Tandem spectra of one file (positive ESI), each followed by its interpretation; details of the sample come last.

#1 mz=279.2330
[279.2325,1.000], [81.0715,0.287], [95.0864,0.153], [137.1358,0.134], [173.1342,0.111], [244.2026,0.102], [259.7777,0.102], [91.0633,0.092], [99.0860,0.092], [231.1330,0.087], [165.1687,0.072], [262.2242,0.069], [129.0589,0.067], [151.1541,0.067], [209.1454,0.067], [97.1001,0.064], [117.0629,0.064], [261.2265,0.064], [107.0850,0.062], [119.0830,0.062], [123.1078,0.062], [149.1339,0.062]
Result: The ion is C18H31O2+. Observed at 4.8 min.

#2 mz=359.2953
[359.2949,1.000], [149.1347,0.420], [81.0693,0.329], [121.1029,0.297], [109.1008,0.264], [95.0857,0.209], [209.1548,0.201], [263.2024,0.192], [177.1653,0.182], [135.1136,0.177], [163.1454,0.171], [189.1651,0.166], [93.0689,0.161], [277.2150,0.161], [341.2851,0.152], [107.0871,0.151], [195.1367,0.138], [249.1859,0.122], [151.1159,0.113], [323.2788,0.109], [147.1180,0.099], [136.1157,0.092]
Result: The ion is C24H39O2+. Observed at 5.2 min.

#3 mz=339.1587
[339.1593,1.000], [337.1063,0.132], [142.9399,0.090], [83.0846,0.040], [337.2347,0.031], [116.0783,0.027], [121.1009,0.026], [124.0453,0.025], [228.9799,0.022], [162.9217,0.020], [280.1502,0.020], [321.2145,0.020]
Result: Fragments with one fitting formula: 121.1009 C9H13+, 83.0846 C6H11+. Observed at 4.8 min.

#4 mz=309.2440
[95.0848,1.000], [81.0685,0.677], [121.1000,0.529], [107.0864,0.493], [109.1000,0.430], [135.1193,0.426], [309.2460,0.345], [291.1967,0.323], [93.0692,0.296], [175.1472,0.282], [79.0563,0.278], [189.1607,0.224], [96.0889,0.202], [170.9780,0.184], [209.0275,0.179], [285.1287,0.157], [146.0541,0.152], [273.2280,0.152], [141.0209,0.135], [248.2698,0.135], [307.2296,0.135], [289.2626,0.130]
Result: Tentative composition C19H33O3+. Observed at 4.7 min.

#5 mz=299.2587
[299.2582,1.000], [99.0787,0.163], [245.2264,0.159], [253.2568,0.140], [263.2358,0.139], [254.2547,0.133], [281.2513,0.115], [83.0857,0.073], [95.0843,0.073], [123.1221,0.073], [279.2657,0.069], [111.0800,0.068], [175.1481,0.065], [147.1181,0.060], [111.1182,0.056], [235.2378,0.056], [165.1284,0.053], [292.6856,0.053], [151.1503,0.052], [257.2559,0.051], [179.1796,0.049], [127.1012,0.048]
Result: The ion is C18H35O3+. Observed at 5.5 min.

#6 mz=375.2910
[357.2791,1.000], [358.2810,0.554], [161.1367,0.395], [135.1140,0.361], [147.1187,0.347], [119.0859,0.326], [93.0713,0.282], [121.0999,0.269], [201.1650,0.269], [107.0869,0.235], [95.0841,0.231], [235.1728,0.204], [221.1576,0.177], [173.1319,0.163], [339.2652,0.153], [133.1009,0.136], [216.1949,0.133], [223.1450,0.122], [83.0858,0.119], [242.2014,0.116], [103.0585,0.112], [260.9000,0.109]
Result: The ion is C24H39O3+. Observed at 5.3 min.

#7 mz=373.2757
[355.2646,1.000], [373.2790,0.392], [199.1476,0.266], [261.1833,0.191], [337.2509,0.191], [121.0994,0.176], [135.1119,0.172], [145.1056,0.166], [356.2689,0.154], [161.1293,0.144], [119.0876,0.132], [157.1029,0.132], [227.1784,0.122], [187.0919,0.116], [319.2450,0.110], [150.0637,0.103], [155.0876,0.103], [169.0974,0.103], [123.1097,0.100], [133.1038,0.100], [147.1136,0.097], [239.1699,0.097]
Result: The ion is C24H37O3+. Observed at 4.0 min.

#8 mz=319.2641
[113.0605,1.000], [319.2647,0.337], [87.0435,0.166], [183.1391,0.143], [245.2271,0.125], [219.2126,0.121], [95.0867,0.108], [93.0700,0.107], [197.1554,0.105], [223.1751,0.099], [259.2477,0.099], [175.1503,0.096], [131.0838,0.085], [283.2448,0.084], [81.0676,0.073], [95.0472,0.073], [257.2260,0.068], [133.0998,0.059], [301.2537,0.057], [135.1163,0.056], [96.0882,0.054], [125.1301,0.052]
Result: The ion is C21H35O2+. A better scan would help confirm this. Observed at 5.6 min.
Fragment ions: 87.0435: C4H7O2+ | 93.0700: C7H9+ | 113.0605: C6H9O2+ | 135.1163: C10H15+ | 245.2271: C18H29+ loss of C3H6O2 | 257.2260: C19H29+ loss of C2H6O2 | 301.2537: C21H33O+ loss of H2O | 319.2647: C21H35O2+ (precursor)

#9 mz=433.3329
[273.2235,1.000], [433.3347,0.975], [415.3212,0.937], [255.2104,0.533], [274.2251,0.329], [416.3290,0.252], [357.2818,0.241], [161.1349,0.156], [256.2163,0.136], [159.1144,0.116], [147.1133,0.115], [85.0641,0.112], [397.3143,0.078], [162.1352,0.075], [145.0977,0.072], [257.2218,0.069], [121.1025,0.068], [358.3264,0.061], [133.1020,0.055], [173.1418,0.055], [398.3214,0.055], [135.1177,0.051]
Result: Mass differences fit H2O to 415.3212. Fragments with one fitting formula: 135.1177 C10H15+, 133.1020 C10H13+. Observed at 5.3 min.

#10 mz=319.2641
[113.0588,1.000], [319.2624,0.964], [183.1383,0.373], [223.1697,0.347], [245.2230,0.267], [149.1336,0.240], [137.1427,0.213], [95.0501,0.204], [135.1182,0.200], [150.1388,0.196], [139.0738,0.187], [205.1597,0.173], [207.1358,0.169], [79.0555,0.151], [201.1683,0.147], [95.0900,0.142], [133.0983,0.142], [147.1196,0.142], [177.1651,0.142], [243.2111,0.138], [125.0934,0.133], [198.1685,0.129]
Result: The ion is C21H35O2+. A better scan would help confirm this. Observed at 5.6 min.

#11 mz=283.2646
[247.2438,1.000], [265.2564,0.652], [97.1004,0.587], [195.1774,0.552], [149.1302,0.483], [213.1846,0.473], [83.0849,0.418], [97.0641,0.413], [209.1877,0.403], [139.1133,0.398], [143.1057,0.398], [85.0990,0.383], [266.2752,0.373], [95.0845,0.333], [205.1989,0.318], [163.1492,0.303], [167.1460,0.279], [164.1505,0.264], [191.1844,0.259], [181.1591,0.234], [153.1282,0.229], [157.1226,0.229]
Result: The ion is C18H35O2+. Some main peaks are unassigned, so the spectrum may be mixed. Observed at 5.4 min.

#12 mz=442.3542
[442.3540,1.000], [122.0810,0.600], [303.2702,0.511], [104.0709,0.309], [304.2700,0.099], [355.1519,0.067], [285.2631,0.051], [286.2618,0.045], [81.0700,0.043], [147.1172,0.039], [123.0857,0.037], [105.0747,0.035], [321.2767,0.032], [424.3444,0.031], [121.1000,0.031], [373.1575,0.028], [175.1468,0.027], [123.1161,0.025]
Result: Fragments with one fitting formula: 147.1172 C11H15+, 122.0810 C4H12NO3+, 104.0709 C4H10NO2+, 81.0700 C6H9+. Observed at 4.5 min.

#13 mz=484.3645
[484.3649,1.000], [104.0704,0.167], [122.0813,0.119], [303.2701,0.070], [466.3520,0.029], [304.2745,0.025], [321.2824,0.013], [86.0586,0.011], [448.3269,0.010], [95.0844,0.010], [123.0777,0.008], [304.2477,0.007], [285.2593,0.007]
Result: Tentative composition C27H50NO6+. Observed at 4.9 min.
Fragment ions: 95.0844: C7H11+ | 104.0704: C4H10NO2+ | 122.0813: C4H12NO3+ | 304.2477: C16H34NO4+ | 466.3520: C27H48NO5+ loss of H2O | 484.3649: C27H50NO6+ (precursor)

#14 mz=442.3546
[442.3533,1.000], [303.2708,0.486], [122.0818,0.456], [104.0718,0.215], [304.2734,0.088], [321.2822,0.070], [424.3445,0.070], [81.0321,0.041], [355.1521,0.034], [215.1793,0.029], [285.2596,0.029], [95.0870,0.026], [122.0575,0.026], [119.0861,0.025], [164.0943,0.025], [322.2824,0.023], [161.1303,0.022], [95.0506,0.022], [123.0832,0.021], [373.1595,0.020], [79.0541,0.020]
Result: Mass differences fit H2O to 424.3445. Fragments with one fitting formula: 122.0818 C4H12NO3+, 119.0861 C9H11+. Observed at 4.5 min.

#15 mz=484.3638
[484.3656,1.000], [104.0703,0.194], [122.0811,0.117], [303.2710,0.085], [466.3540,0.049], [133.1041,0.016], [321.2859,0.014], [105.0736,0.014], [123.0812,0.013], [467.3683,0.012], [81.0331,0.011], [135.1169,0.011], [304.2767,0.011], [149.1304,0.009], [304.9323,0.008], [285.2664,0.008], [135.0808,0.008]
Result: Tentative composition C27H50NO6+. Observed at 4.9 min.
Fragment ions: 81.0331: C5H5O+ | 104.0703: C4H10NO2+ | 122.0811: C4H12NO3+ | 123.0812: C8H11O+ | 135.0808: C9H11O+ | 135.1169: C10H15+ | 466.3540: C27H48NO5+ loss of H2O | 484.3656: C27H50NO6+ (precursor)

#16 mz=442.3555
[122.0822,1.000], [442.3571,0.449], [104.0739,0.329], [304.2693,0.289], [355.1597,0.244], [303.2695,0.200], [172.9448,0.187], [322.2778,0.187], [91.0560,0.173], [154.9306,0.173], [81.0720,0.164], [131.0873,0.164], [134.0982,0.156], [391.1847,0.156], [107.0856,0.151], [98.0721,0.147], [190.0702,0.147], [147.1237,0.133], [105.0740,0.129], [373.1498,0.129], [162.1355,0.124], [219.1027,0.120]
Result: Fragments with one fitting formula: 147.1237 C5H15N4O+, 107.0856 C8H11+. Observed at 4.5 min.

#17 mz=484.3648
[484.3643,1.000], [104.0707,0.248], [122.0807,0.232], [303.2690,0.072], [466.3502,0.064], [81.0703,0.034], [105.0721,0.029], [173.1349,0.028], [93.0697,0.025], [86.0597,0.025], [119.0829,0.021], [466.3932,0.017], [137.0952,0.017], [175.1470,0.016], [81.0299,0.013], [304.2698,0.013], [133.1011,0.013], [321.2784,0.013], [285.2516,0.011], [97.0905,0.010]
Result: Tentative composition C27H50NO6+. Observed at 4.9 min.
Fragment ions: 81.0703: C6H9+ | 86.0597: C4H8NO+ | 93.0697: C7H9+ | 104.0707: C4H10NO2+ | 122.0807: C4H12NO3+ | 133.1011: C10H13+ | 137.0952: C9H13O+ | 175.1470: C13H19+ | 303.2690: C21H35O+ | 321.2784: C21H37O2+ | 466.3502: C27H48NO5+ loss of H2O | 484.3643: C27H50NO6+ (precursor)

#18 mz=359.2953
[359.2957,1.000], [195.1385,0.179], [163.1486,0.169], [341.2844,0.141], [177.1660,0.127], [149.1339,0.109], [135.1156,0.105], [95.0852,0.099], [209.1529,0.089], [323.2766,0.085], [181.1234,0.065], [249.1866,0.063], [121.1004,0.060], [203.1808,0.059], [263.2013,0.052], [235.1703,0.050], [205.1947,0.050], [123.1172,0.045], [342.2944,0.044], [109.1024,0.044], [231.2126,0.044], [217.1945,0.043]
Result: Tentatively Lithocholic acid, CC(CCC(=O)O)C1CCC2C3CCC4CC(O)CCC4(C)C3CCC12C (C24H40O3, [M+H-H2O]+). Likely class: Steroids and steroid derivatives. Observed at 5.2 min.
Possible structures for C24H40O3 [M+H-H2O]+ (probability): Lithocholic acid, CC(CCC(=O)O)C1CCC2C3CCC4CC(O)CCC4(C)C3CCC12C: 52% | CC(CCC(=O)O)C1CCC2C3CCC4(O)CCCCC4(C)C3CCC12C: 4% | CC(CCC(=O)O)C1CCC2C3CCC4CCCC(O)C4(C)C3CCC12C: 4% | other: 40%
Fragment ions: 95.0852: C7H11+ | 121.1004: C9H13+ | 123.1172: C9H15+ | 135.1156: C10H15+ | 163.1486: C12H19+ | 195.1385: C12H19O2+ | 205.1947: C15H25+ | 209.1529: C13H21O2+ | 217.1945: C16H25+ | 235.1703: C15H23O2+ | 263.2013: C17H27O2+ loss of C7H12 | 341.2844: C24H37O+ loss of H2O | 359.2957: C24H39O2+ (precursor)

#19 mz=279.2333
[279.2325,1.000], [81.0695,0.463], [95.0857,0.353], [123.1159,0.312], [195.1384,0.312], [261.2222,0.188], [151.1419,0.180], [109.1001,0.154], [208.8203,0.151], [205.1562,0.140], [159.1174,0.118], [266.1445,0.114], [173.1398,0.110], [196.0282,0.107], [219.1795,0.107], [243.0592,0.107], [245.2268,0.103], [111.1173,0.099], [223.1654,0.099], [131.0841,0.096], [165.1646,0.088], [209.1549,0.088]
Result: The ion is C18H31O2+. Observed at 4.8 min.

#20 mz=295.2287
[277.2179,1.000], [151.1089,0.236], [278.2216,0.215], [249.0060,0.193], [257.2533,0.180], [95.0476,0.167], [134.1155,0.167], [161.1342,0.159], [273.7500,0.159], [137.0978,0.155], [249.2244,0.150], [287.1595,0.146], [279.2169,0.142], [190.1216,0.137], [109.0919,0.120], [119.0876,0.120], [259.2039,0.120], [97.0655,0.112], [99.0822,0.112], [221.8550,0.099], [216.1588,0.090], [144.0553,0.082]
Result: Tentative composition C18H31O3+. Some main peaks are unassigned, so the spectrum may be mixed. Observed at 5.0 min.

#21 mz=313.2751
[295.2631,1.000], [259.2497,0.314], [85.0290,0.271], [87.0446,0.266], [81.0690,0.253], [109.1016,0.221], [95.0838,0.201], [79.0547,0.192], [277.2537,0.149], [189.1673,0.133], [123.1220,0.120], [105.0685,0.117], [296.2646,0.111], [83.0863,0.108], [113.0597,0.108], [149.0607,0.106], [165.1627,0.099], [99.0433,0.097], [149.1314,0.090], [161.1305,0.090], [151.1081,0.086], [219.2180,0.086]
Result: Tentative composition C19H37O3+. Observed at 5.1 min.
Fragment ions: 79.0547: C6H7+ | 81.0690: C6H9+ | 83.0863: C6H11+ | 85.0290: C4H5O2+ | 87.0446: C4H7O2+ | 99.0433: C5H7O2+ | 109.1016: C8H13+ | 113.0597: C6H9O2+ | 149.1314: C11H17+ | 165.1627: C12H21+ | 277.2537: C19H33O+ loss of 2 H2O | 295.2631: C19H35O2+ loss of H2O

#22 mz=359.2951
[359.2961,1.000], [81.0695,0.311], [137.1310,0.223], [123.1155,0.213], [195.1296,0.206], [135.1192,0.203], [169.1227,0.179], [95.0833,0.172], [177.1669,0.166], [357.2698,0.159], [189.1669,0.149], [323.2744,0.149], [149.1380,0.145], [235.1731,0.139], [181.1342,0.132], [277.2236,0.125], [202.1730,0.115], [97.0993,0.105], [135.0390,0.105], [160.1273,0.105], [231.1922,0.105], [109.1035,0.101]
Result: The ion is C24H39O2+. Observed at 5.2 min.
